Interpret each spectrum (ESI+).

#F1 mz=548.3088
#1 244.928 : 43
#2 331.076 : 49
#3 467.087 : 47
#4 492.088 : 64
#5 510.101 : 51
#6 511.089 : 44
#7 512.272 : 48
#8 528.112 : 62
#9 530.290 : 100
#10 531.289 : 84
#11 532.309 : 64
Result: Ion formula probably C33H42NO6+. A better scan would help confirm this. Observed at 353 s.

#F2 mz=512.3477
#1 95.085 : 14 "C7H11+"
#2 107.086 : 14 "C8H11+"
#3 121.101 : 22 "C9H13+"
#4 135.117 : 35 "C10H15+"
#5 136.040 : 23 "C7H6NO2+"
#6 149.132 : 30 "C11H17+"
#7 154.050 : 19 "C7H8NO3+"
#8 161.132 : 18 "C12H17+"
#9 163.148 : 18 "C12H19+"
#10 177.128 : 30 "C12H17O+"
#11 191.144 : 14 "C13H19O+"
#12 218.083 : 15
#13 236.092 : 32
#14 323.274 : 37
#15 341.284 : 48
#16 342.288 : 13
#17 494.326 : 100 "C25H44N5O5+"
#18 495.329 : 35
Result: Ion formula probably C25H46N5O6+. The call may need more than this one scan. Observed at 418 s.

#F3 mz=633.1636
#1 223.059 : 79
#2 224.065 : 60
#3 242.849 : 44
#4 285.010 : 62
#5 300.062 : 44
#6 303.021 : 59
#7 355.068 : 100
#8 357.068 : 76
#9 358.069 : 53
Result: Likely siloxane background ion. A better scan would help confirm this. Observed at 541 s.

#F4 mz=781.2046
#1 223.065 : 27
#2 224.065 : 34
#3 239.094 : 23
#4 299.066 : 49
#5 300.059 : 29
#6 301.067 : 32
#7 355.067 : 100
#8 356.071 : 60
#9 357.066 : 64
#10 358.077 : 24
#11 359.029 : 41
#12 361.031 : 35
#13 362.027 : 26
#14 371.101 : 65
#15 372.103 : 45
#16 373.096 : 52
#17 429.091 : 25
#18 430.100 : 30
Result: Likely siloxane background ion. A better scan would help confirm this. Observed at 599 s.

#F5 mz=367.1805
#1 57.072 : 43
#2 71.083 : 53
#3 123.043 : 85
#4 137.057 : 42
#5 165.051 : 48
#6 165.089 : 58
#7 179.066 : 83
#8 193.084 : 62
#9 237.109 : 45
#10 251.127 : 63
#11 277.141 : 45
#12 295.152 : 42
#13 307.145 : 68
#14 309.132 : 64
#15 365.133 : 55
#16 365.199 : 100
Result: Ion formula probably C19H27O7+. A better scan would help confirm this. Observed at 630 s.

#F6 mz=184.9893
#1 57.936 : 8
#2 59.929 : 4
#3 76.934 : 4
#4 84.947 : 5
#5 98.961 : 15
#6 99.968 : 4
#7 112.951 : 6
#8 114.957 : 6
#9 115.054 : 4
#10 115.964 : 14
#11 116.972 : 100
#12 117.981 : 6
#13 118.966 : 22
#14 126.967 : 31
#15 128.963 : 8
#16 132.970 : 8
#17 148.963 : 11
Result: Likely inorganic or metal-containing ion. Observed at 642 s.

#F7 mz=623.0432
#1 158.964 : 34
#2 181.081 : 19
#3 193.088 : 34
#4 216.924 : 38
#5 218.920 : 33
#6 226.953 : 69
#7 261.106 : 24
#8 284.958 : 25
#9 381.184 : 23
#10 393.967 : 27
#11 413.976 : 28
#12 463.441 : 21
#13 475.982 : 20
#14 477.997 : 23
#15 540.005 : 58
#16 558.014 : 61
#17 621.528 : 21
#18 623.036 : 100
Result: Likely inorganic or metal-containing ion. A better scan would help confirm this. Observed at 692 s.

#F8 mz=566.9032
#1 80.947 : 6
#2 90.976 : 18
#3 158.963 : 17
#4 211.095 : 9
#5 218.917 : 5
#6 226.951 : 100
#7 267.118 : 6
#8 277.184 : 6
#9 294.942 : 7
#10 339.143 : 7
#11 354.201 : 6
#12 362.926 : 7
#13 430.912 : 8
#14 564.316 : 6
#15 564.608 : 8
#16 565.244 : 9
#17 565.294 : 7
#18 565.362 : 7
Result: Likely inorganic or metal-containing ion. A better scan would help confirm this. Observed at 695 s.

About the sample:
Organism or sample type: Homo sapiens
Mass spectrometer: maXis
Preparation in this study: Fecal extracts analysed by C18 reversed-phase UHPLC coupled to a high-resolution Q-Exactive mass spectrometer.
Clinical group: ulcerative colitis
Material: feces
Dataset: IBD Severity Part 2 Human Samples
Accession: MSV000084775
